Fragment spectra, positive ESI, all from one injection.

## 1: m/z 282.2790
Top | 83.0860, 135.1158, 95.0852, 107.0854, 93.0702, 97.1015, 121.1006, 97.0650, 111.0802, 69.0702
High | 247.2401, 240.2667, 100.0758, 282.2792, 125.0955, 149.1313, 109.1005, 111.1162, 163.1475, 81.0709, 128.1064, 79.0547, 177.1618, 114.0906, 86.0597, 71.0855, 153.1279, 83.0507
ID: Ion C18H36NO+, likely [M+H]+ of C18H35NO; structure open. Likely class: Fatty Acyls. (p = 0.81). It comes off at 8.6 min.
Annotated peaks: 69.0702 = C5H9+ | 71.0855 = C5H11+ | 79.0547 = C6H7+ | 83.0860 = C6H11+ | 86.0597 = C4H8NO+ | 93.0702 = C7H9+ | 95.0852 = C7H11+ | 97.0650 = C6H9O+ | 97.1015 = C7H13+ | 100.0758 = C5H10NO+ | 107.0854 = C8H11+ | 109.1005 = C8H13+ | 111.0802 = C7H11O+ | 111.1162 = C8H15+ | 114.0906 = C6H12NO+ | 121.1006 = C9H13+ | 125.0955 = C8H13O+ | 128.1064 = C7H14NO+ | 135.1158 = C10H15+ | 149.1313 = C11H17+ | 153.1279 = C10H17O+ | 282.2792 = precursor

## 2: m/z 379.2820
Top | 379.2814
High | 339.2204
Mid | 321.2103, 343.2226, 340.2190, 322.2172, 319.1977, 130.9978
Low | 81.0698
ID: The ion is C21H40NaO4+. This ion alone may not settle the call. It comes off at 8.7 min.

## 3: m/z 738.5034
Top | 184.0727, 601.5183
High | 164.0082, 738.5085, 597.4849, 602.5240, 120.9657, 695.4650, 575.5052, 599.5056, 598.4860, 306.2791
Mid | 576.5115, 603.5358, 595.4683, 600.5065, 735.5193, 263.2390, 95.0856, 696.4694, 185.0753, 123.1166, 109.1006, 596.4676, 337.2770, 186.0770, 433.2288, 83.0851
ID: Best ion formula, uncertain: C39H74NNaO8P+. Likely class: Glycerophospholipids. (p = 0.86). It comes off at 8.9 min.
Annotated peaks: 83.0851 = C6H11+ | 95.0856 = C7H11+ | 109.1006 = C8H13+ | 123.1166 = C9H15+ | 164.0082 = C2H8NNaO4P+ | 306.2791 = C20H36NO+ | 596.4676 = C38H62NO4+ | 738.5085 = precursor

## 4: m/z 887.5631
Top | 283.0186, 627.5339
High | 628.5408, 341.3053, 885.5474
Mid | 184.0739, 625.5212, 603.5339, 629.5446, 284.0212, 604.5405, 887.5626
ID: Ion C45H85NaO13P+, likely [M+Na]+ of C45H85O13P; structure open. Likely class: Glycerophospholipids. This scan alone may not settle the call. (p = 0.89). It comes off at 9.0 min.
Annotated peaks: 283.0186 = C6H13NaO9P+ | 341.3053 = C21H41O3+ | 887.5626 = precursor

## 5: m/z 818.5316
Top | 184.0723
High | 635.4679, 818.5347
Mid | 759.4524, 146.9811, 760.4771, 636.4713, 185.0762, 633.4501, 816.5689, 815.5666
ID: Best ion formula, uncertain: C44H78NNaO9P+. (p = 0.83). It comes off at 9.0 min.
Annotated peaks: 146.9811 = C2H5NaO4P+ | 818.5347 = precursor

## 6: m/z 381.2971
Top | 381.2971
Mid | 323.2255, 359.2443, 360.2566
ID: The ion is C21H42NaO4+. This ion alone may not settle the call. It comes off at 9.2 min.

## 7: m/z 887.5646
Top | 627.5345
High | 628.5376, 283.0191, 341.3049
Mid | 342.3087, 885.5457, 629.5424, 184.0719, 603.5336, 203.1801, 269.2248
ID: Ion C45H85NaO13P+, likely [M+Na]+ of C45H85O13P; structure open. Likely class: Glycerophospholipids. This scan alone may not settle the call. (p = 0.84). It comes off at 9.3 min.
Annotated peaks: 203.1801 = C15H23+ | 283.0191 = C6H13NaO9P+ | 341.3049 = C21H41O3+ | 627.5345 = C41H71O4+

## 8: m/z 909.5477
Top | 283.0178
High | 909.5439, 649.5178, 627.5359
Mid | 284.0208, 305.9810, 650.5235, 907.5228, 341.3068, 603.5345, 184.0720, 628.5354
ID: Ion C47H83NaO13P+, likely [M+Na]+ of C47H83O13P; structure open. Likely class: Glycerophospholipids. (p = 0.82). It comes off at 9.4 min.
Annotated peaks: 283.0178 = C6H13NaO9P+ | 603.5345 = C39H71O4+ | 627.5359 = C41H71O4+ | 909.5439 = precursor

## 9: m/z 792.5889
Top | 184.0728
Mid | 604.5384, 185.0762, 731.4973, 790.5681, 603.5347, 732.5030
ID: Ion C46H83NO7P+, likely [M+H]+ of C46H82NO7P; structure open. Likely class: Glycerophospholipids. (p = 0.80). It comes off at 9.4 min.
Annotated peaks: 184.0728 = C5H15NO4P+ | 603.5347 = C39H71O4+

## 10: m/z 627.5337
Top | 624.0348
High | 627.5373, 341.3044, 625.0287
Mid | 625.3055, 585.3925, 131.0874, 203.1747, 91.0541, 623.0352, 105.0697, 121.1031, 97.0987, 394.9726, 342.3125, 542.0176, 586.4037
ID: Fragments with one fitting formula: 105.0697 C8H9+, 91.0541 C7H7+. No confident formula. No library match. It comes off at 9.4 min.

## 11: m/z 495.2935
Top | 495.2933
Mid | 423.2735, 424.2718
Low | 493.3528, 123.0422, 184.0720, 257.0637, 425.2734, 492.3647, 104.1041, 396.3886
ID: Best ion formula, uncertain: C25H44NaO8+. (p = 0.70). It comes off at 9.4 min.
Annotated peaks: 123.0422 = C5H8NaO2+ | 184.0720 = C9H12O4+• | 257.0637 = C9H14NaO7+ | 423.2735 = C24H39O6+ (loss of CH5NaO2) | 495.2933 = precursor

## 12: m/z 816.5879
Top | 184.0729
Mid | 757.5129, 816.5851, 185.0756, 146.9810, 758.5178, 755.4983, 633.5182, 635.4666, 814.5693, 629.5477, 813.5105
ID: Best ion formula, uncertain: C46H84NNaO7P+. Likely class: Glycerophospholipids. (p = 0.85). It comes off at 9.5 min.
Annotated peaks: 146.9810 = C2H5NaO4P+ | 757.5129 = C43H75NaO7P+ (loss of C3H9N) | 816.5851 = precursor

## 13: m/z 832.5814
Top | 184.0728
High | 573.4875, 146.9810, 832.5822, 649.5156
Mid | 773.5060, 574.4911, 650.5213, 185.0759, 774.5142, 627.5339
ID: Best ion formula, uncertain: C46H84NNaO8P+. Likely class: Glycerophospholipids. (p = 0.61). It comes off at 9.6 min.
Annotated peaks: 146.9810 = C2H5NaO4P+ | 573.4875 = C37H65O4+ | 773.5060 = C43H75NaO8P+ (loss of C3H9N) | 832.5822 = precursor

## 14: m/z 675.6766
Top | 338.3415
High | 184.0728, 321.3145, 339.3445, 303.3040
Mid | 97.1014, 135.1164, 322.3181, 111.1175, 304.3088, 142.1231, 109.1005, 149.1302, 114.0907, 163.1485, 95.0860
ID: The ion at 338.3415 would be the monomer if this is a proton-bound dimer. Fragments with one fitting formula: 135.1164 C10H15+, 97.1014 C7H13+. No confident formula. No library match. It comes off at 9.8 min.

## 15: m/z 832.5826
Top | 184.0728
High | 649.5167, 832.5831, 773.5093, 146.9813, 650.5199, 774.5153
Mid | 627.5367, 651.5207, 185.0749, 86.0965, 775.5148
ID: Best ion formula, uncertain: C46H84NNaO8P+. Likely class: Glycerophospholipids. (p = 0.61). It comes off at 10.0 min.
Annotated peaks: 86.0965 = C5H12N+ | 146.9813 = C2H5NaO4P+ | 773.5093 = C43H75NaO8P+ (loss of C3H9N) | 774.5153 = C43H76NaO8P+• | 832.5831 = precursor

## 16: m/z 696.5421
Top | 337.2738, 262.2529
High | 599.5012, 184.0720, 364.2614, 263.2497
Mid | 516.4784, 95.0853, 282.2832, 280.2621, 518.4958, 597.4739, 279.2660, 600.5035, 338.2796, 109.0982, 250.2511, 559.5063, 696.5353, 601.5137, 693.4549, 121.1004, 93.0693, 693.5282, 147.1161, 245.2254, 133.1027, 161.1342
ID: Tentatively the lipid HexCer 34:3;O2 (C40H73NO8, [M+H]+). (p = 0.51). It comes off at 10.0 min.
Annotated peaks: 93.0693 = C7H9+ | 95.0853 = C7H11+ | 121.1004 = C9H13+ | 147.1161 = C11H15+ | 184.0720 = C9H12O4+• | 245.2254 = C18H29+ | 262.2529 = C18H32N+ | 280.2621 = C18H34NO+ | 337.2738 = C21H37O3+ | 364.2614 = C25H34NO+ | 516.4784 = C34H62NO2+ | 559.5063 = C37H67O3+ | 599.5012 = C39H67O4+ (loss of CH7NO4) | 696.5353 = precursor

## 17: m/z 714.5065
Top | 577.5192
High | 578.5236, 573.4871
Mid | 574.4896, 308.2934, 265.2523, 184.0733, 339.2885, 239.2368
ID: Best ion formula, uncertain: C39H73NO8P+. (p = 0.85). It comes off at 10.5 min.
Annotated peaks: 184.0733 = C5H15NO4P+ | 239.2368 = C16H31O+ | 265.2523 = C18H33O+ | 308.2934 = C20H38NO+ | 339.2885 = C21H39O3+ | 573.4871 = C37H65O4+ | 577.5192 = C37H69O4+

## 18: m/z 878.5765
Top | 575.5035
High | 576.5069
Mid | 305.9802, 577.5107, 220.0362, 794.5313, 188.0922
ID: Tentatively CCCCCC=CCC=CCCCCCCCC(=O)OC(COC(=O)CCCCCCCCCCCCCCC)COP(=O)(O)OCCNCC1(O)OCC(O)C(O)C1O or a related isomer (C45H84NO13P, [M+H]+). Likely class: Glycerophospholipids. (p = 0.60). It comes off at 10.5 min.
Annotated peaks: 188.0922 = C8H14NO4+ | 220.0362 = C7H11NO5P+ | 575.5035 = C37H67O4+ | 794.5313 = C44H77NO9P+ (loss of CH8O4)
Candidates for C45H84NO13P [M+H]+, with the chance of each: CCCCCC=CCC=CCCCCCCCC(=O)OC(COC(=O)CCCCCCCCCCCCCCC)COP(=O)(O)OCCNCC1(O)OCC(O)C(O)C1O (0.60) | not listed (0.40)

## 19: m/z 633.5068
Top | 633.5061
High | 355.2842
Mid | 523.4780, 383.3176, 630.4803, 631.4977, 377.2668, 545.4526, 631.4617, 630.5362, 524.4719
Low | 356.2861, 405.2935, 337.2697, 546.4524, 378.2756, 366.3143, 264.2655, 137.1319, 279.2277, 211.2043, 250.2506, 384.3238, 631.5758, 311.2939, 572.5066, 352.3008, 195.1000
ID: The ion is C37H70NaO6+. This scan alone may not settle the call. It comes off at 10.8 min.

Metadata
Source given for the study: food metagenome
MS platform: maXis
Preparation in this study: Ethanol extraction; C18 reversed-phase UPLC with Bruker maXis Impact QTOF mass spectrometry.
Material: food
Extract: ethanol
Method: C18 RP-UPLC, Bruker maXis Impact QTOF
Project: ONR - Human Diet - QTOF
Accession: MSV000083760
